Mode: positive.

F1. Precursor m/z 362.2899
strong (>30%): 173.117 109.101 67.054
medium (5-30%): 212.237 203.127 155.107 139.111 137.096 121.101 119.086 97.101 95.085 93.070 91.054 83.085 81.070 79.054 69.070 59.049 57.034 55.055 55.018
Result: Tentatively the lipid FA 18:1;O3 methyl ester (C19H36O5, [M+NH4]+). Estimated probability 0.65. Energy setting: 27.5.
Fragment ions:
- 212.237 C14H30N+
- 203.127 C10H19O4+
- 173.117 C9H17O3+
- 155.107 C9H15O2+
- 139.111 C9H15O+
- 137.096 C9H13O+
- 121.101 C9H13+
- 119.086 C9H11+
- 109.101 C8H13+
- 97.101 C7H13+
- 95.085 C7H11+
- 93.070 C7H9+
- 91.054 C7H7+
- 83.085 C6H11+
- 81.070 C6H9+
- 79.054 C6H7+
- 69.070 C5H9+
- 67.054 C5H7+
- 59.049 C3H7O+
- 57.034 C3H5O+
- 55.055 C4H7+
- 55.018 C3H3O+

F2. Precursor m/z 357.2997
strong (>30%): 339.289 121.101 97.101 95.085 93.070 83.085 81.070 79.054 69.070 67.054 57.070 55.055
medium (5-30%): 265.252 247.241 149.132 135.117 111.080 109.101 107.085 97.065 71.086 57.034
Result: Tentatively the lipid MG 18:1 (C21H40O4, [M+H]+). Estimated probability 0.51. Energy setting: 27.5.
Fragment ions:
- 339.289 C21H39O3+
- 265.252 C18H33O+
- 247.241 C18H31+
- 149.132 C11H17+
- 135.117 C10H15+
- 121.101 C9H13+
- 111.080 C7H11O+
- 109.101 C8H13+
- 107.085 C8H11+
- 97.101 C7H13+
- 97.065 C6H9O+
- 95.085 C7H11+
- 93.070 C7H9+
- 83.085 C6H11+
- 81.070 C6H9+
- 79.054 C6H7+
- 71.086 C5H11+
- 69.070 C5H9+
- 67.054 C5H7+
- 57.070 C4H9+
- 57.034 C3H5O+
- 55.055 C4H7+

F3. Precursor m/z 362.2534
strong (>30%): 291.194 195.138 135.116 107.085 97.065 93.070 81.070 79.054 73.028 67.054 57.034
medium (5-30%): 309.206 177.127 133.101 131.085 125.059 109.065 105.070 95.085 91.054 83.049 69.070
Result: C18H36NO6+; most likely C18H32O6 as [M+NH4]+. No structure assigned. Estimated probability 0.79. Energy setting: 27.5.
Fragment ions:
- 309.206 C18H29O4+
- 291.194 C18H27O3+
- 195.138 C12H19O2+
- 177.127 C12H17O+
- 135.116 C10H15+
- 133.101 C10H13+
- 131.085 C10H11+
- 125.059 C7H9O2+
- 109.065 C7H9O+
- 107.085 C8H11+
- 105.070 C8H9+
- 97.065 C6H9O+
- 95.085 C7H11+
- 93.070 C7H9+
- 91.054 C7H7+
- 83.049 C5H7O+
- 81.070 C6H9+
- 79.054 C6H7+
- 73.028 C3H5O2+
- 69.070 C5H9+
- 67.054 C5H7+
- 57.034 C3H5O+

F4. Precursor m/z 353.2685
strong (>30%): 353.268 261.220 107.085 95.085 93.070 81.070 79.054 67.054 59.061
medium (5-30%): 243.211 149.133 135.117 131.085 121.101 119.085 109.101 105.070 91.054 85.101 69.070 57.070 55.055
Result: Tentatively the lipid MG 18:3 (C21H36O4, [M+H]+). Estimated probability 0.56. Energy setting: 27.5.
Fragment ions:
- 353.268 C21H37O4+ precursor
- 261.220 C18H29O+
- 243.211 C18H27+
- 149.133 C11H17+
- 135.117 C10H15+
- 131.085 C10H11+
- 121.101 C9H13+
- 119.085 C9H11+
- 109.101 C8H13+
- 107.085 C8H11+
- 105.070 C8H9+
- 95.085 C7H11+
- 93.070 C7H9+
- 91.054 C7H7+
- 85.101 C6H13+
- 81.070 C6H9+
- 79.054 C6H7+
- 69.070 C5H9+
- 67.054 C5H7+
- 57.070 C4H9+
- 55.055 C4H7+

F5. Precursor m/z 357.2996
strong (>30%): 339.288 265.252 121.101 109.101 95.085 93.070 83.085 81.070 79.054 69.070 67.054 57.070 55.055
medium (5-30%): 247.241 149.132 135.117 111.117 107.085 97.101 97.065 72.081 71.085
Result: Tentatively the lipid MG 18:1 (C21H40O4, [M+H]+). Estimated probability 0.50. Energy setting: 27.5.
Fragment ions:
- 339.288 C21H39O3+
- 265.252 C18H33O+
- 247.241 C18H31+
- 149.132 C11H17+
- 135.117 C10H15+
- 121.101 C9H13+
- 111.117 C8H15+
- 109.101 C8H13+
- 107.085 C8H11+
- 97.101 C7H13+
- 97.065 C6H9O+
- 95.085 C7H11+
- 93.070 C7H9+
- 83.085 C6H11+
- 81.070 C6H9+
- 79.054 C6H7+
- 71.085 C5H11+
- 69.070 C5H9+
- 67.054 C5H7+
- 57.070 C4H9+
- 55.055 C4H7+

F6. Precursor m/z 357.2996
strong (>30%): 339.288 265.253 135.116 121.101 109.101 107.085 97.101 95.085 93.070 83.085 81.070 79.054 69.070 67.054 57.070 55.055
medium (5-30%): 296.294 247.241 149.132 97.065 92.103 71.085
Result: Tentatively the lipid MG 18:1 (C21H40O4, [M+H]+). Estimated probability 0.50. Energy setting: 27.5.
Fragment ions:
- 339.288 C21H39O3+
- 265.253 C18H33O+
- 149.132 C11H17+
- 135.116 C10H15+
- 121.101 C9H13+
- 109.101 C8H13+
- 107.085 C8H11+
- 97.101 C7H13+
- 97.065 C6H9O+
- 95.085 C7H11+
- 93.070 C7H9+
- 83.085 C6H11+
- 81.070 C6H9+
- 79.054 C6H7+
- 71.085 C5H11+
- 69.070 C5H9+
- 67.054 C5H7+
- 57.070 C4H9+
- 55.055 C4H7+

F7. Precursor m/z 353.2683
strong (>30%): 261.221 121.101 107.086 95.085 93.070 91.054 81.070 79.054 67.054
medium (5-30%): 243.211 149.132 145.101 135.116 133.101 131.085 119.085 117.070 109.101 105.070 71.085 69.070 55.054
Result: Tentatively the lipid MG 18:3 (C21H36O4, [M+H]+). Estimated probability 0.56. Energy setting: 27.5.
Fragment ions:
- 261.221 C18H29O+
- 243.211 C18H27+
- 149.132 C11H17+
- 145.101 C11H13+
- 135.116 C10H15+
- 133.101 C10H13+
- 131.085 C10H11+
- 121.101 C9H13+
- 119.085 C9H11+
- 117.070 C9H9+
- 109.101 C8H13+
- 107.086 C8H11+
- 105.070 C8H9+
- 95.085 C7H11+
- 93.070 C7H9+
- 91.054 C7H7+
- 81.070 C6H9+
- 79.054 C6H7+
- 71.085 C5H11+
- 69.070 C5H9+
- 67.054 C5H7+
- 55.054 C4H7+

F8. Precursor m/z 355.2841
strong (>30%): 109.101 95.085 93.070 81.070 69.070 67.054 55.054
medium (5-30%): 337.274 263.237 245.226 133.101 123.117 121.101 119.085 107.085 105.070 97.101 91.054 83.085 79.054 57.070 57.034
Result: C21H39O4+; most likely C21H38O4 as [M+H]+. No structure assigned. Estimated probability 0.95. Energy setting: 27.5.
Fragment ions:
- 337.274 C21H37O3+
- 263.237 C18H31O+
- 245.226 C18H29+
- 133.101 C10H13+
- 123.117 C9H15+
- 121.101 C9H13+
- 119.085 C9H11+
- 109.101 C8H13+
- 107.085 C8H11+
- 105.070 C8H9+
- 97.101 C7H13+
- 95.085 C7H11+
- 93.070 C7H9+
- 91.054 C7H7+
- 83.085 C6H11+
- 81.070 C6H9+
- 79.054 C6H7+
- 69.070 C5H9+
- 67.054 C5H7+
- 57.070 C4H9+
- 57.034 C3H5O+
- 55.054 C4H7+

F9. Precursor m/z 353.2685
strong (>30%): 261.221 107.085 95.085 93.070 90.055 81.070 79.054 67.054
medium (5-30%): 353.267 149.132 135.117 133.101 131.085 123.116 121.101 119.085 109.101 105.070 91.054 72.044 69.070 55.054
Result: Tentatively the lipid MG 18:3 (C21H36O4, [M+H]+). Estimated probability 0.56. Energy setting: 27.5.
Fragment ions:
- 353.267 C21H37O4+ precursor
- 261.221 C18H29O+
- 149.132 C11H17+
- 135.117 C10H15+
- 133.101 C10H13+
- 131.085 C10H11+
- 123.116 C9H15+
- 121.101 C9H13+
- 119.085 C9H11+
- 109.101 C8H13+
- 107.085 C8H11+
- 105.070 C8H9+
- 95.085 C7H11+
- 93.070 C7H9+
- 91.054 C7H7+
- 81.070 C6H9+
- 79.054 C6H7+
- 69.070 C5H9+
- 67.054 C5H7+
- 55.054 C4H7+

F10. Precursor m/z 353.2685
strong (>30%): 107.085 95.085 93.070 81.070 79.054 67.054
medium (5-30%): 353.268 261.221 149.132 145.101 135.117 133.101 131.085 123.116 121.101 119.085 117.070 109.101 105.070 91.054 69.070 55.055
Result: Tentatively the lipid MG 18:3 (C21H36O4, [M+H]+). Estimated probability 0.57. Energy setting: 27.5.
Fragment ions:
- 353.268 C21H37O4+ precursor
- 261.221 C18H29O+
- 149.132 C11H17+
- 145.101 C11H13+
- 135.117 C10H15+
- 133.101 C10H13+
- 131.085 C10H11+
- 123.116 C9H15+
- 121.101 C9H13+
- 119.085 C9H11+
- 117.070 C9H9+
- 109.101 C8H13+
- 107.085 C8H11+
- 105.070 C8H9+
- 95.085 C7H11+
- 93.070 C7H9+
- 91.054 C7H7+
- 81.070 C6H9+
- 79.054 C6H7+
- 69.070 C5H9+
- 67.054 C5H7+
- 55.055 C4H7+

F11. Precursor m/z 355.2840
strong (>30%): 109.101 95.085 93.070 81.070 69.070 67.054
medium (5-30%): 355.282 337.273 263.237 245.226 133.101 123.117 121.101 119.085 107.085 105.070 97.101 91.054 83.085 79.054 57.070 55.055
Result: C21H39O4+; most likely C21H38O4 as [M+H]+. No structure assigned. Estimated probability 0.95. Energy setting: 27.5.
Fragment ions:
- 355.282 C21H39O4+ precursor
- 337.273 C21H37O3+
- 263.237 C18H31O+
- 245.226 C18H29+
- 133.101 C10H13+
- 123.117 C9H15+
- 121.101 C9H13+
- 119.085 C9H11+
- 109.101 C8H13+
- 107.085 C8H11+
- 105.070 C8H9+
- 97.101 C7H13+
- 95.085 C7H11+
- 93.070 C7H9+
- 91.054 C7H7+
- 83.085 C6H11+
- 81.070 C6H9+
- 79.054 C6H7+
- 69.070 C5H9+
- 67.054 C5H7+
- 57.070 C4H9+
- 55.055 C4H7+

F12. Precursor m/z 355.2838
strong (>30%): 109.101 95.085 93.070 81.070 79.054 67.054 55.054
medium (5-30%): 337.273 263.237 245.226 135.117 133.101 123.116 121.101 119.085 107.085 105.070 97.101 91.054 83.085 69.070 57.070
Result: C21H39O4+; most likely C21H38O4 as [M+H]+. No structure assigned. Estimated probability 0.94. Energy setting: 27.5.
Fragment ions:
- 337.273 C21H37O3+
- 263.237 C18H31O+
- 245.226 C18H29+
- 135.117 C10H15+
- 133.101 C10H13+
- 123.116 C9H15+
- 121.101 C9H13+
- 119.085 C9H11+
- 109.101 C8H13+
- 107.085 C8H11+
- 105.070 C8H9+
- 97.101 C7H13+
- 95.085 C7H11+
- 93.070 C7H9+
- 91.054 C7H7+
- 83.085 C6H11+
- 81.070 C6H9+
- 79.054 C6H7+
- 69.070 C5H9+
- 67.054 C5H7+
- 57.070 C4H9+
- 55.054 C4H7+

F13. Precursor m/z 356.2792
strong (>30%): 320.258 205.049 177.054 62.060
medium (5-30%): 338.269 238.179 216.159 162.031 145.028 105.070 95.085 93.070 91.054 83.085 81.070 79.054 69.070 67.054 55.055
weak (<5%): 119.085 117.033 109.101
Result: Tentatively the lipid NAE 18:2;O2 (C20H37NO4, [M+H]+). Estimated probability 0.53. Energy setting: 27.5.
Fragment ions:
- 338.269 C20H36NO3+
- 320.258 C20H34NO2+
- 238.179 C14H24NO2+
- 216.159 C11H22NO3+
- 119.085 C9H11+
- 117.033 C8H5O+
- 109.101 C8H13+
- 105.070 C8H9+
- 95.085 C7H11+
- 93.070 C7H9+
- 91.054 C7H7+
- 83.085 C6H11+
- 81.070 C6H9+
- 79.054 C6H7+
- 69.070 C5H9+
- 67.054 C5H7+
- 62.060 C2H8NO+
- 55.055 C4H7+

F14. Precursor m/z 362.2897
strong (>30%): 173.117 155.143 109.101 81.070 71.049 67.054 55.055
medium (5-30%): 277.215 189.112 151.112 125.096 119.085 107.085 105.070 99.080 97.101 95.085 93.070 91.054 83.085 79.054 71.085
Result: Tentatively the lipid FA 19:1;O3 (C19H36O5, [M+NH4]+). Estimated probability 0.66. Energy setting: 27.5.
Fragment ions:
- 277.215 C18H29O2+
- 189.112 C9H17O4+
- 173.117 C9H17O3+
- 155.143 C10H19O+
- 151.112 C10H15O+
- 125.096 C8H13O+
- 119.085 C9H11+
- 109.101 C8H13+
- 107.085 C8H11+
- 105.070 C8H9+
- 99.080 C6H11O+
- 97.101 C7H13+
- 95.085 C7H11+
- 93.070 C7H9+
- 91.054 C7H7+
- 83.085 C6H11+
- 81.070 C6H9+
- 79.054 C6H7+
- 71.085 C5H11+
- 71.049 C4H7O+
- 67.054 C5H7+
- 55.055 C4H7+

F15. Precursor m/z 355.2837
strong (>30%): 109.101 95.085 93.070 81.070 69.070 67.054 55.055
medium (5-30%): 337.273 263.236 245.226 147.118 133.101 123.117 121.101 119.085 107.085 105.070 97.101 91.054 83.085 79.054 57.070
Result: C21H39O4+; most likely C21H38O4 as [M+H]+. No structure assigned. Estimated probability 0.95. Energy setting: 27.5.
Fragment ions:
- 337.273 C21H37O3+
- 263.236 C18H31O+
- 245.226 C18H29+
- 147.118 C11H15+
- 133.101 C10H13+
- 123.117 C9H15+
- 121.101 C9H13+
- 119.085 C9H11+
- 109.101 C8H13+
- 107.085 C8H11+
- 105.070 C8H9+
- 97.101 C7H13+
- 95.085 C7H11+
- 93.070 C7H9+
- 91.054 C7H7+
- 83.085 C6H11+
- 81.070 C6H9+
- 79.054 C6H7+
- 69.070 C5H9+
- 67.054 C5H7+
- 57.070 C4H9+
- 55.055 C4H7+

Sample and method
Species named by the depositors: Zea mays
MS platform: Q Exactive
Data set: Reference metabolome of Zea mays, several tissues, redundant spectra removed
